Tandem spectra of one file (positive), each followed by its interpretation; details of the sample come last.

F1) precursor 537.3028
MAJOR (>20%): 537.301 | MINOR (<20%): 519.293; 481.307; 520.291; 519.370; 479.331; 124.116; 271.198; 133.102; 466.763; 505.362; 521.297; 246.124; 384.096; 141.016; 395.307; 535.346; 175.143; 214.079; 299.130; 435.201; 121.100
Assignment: Mass differences fit H2O to 519.293. Small ions: 121.100 C9H13+. No formula scored well. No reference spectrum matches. Retention time: 3.7 min.

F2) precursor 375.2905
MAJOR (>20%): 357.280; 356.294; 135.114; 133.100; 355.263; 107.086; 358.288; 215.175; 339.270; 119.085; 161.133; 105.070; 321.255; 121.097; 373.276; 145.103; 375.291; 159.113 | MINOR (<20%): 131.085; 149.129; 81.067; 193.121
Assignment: Best ion formula, uncertain: C24H39O3+. Retention time: 3.7 min.

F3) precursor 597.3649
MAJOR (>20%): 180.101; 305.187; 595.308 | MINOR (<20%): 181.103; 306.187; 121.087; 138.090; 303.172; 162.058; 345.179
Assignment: [M+H]+ of C33H48N4O6; best candidate, uncertain: Stercobilinogen, CCC1C(=O)NC(Cc2[nH]c(Cc3[nH]c(CC4NC(=O)C(C)C4CC)c(C)c3CCC(=O)O)c(CCC(=O)O)c2C)C1C. Likely class: Tetrapyrroles and derivatives. Confidence 0.69. Retention time: 3.7 min.
Annotated peaks: 305.187 C22H25O+; 180.101 C10H14NO2+
Candidates for C33H48N4O6 [M+H]+, with the chance of each: Stercobilinogen, CCC1C(=O)NC(Cc2[nH]c(Cc3[nH]c(CC4NC(=O)C(C)C4CC)c(C)c3CCC(=O)O)c(CCC(=O)O)c2C)C1C 0.69; other 0.31

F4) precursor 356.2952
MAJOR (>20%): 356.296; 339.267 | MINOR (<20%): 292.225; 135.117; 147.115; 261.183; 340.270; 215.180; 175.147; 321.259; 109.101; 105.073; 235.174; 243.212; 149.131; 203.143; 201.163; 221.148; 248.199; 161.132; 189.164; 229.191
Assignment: Mass differences fit NH3 to 339.267, H2O + NH3 to 321.259. Tentative formulas, best first: C24H38NO+, score 0.58. The first would be C24H37NO as [M+H]+. If C24H38NO+: fragment formulas: 339.267 C24H35O+, 248.199 C16H26NO+, 215.180 C16H23+, 203.143 C14H19O+, 201.163 C15H21+, 175.147 C13H19+, 161.132 C12H17+, 149.131 C11H17+, 147.115 C11H15+, 109.101 C8H13+. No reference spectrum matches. Retention time: 3.7 min.

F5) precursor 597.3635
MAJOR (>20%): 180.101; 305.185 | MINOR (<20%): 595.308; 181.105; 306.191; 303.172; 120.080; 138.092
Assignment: [M+H]+ of C33H48N4O6, probably Stercobilinogen, CCC1C(=O)NC(Cc2[nH]c(Cc3[nH]c(CC4NC(=O)C(C)C4CC)c(C)c3CCC(=O)O)c(CCC(=O)O)c2C)C1C. Confidence 0.71. Retention time: 3.7 min.
Annotated peaks: 305.185 C17H25N2O3+; 180.101 C10H14NO2+
Candidates for C33H48N4O6 [M+H]+, with the chance of each: Stercobilinogen, CCC1C(=O)NC(Cc2[nH]c(Cc3[nH]c(CC4NC(=O)C(C)C4CC)c(C)c3CCC(=O)O)c(CCC(=O)O)c2C)C1C 0.71; other 0.29

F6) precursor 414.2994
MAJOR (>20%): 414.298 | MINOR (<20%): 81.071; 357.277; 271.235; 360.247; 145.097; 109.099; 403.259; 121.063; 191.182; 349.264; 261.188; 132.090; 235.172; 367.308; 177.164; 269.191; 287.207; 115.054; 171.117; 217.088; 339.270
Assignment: Small ions: 115.054 C9H7+, 81.071 C6H9+. No formula scored well. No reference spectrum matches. Retention time: 3.7 min.

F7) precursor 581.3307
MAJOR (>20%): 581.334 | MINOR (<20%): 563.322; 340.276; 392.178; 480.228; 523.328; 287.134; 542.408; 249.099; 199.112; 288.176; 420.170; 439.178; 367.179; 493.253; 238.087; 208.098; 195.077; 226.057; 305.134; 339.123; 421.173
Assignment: Mass differences fit H2O to 563.322. No formula scored well. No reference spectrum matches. Retention time: 3.7 min.

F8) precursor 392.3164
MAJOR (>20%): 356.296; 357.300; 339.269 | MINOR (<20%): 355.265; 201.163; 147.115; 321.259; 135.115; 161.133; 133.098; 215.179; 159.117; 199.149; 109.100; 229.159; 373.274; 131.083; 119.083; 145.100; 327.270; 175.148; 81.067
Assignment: The ion is C24H42NO3+. A better scan would help confirm this. Retention time: 3.7 min.

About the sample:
Species: Homo sapiens
Instrument: maXis
Material: feces
Clinical group: healthy
Extract: methanol-water (1:1)
Method: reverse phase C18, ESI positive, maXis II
Title: twin study
Repository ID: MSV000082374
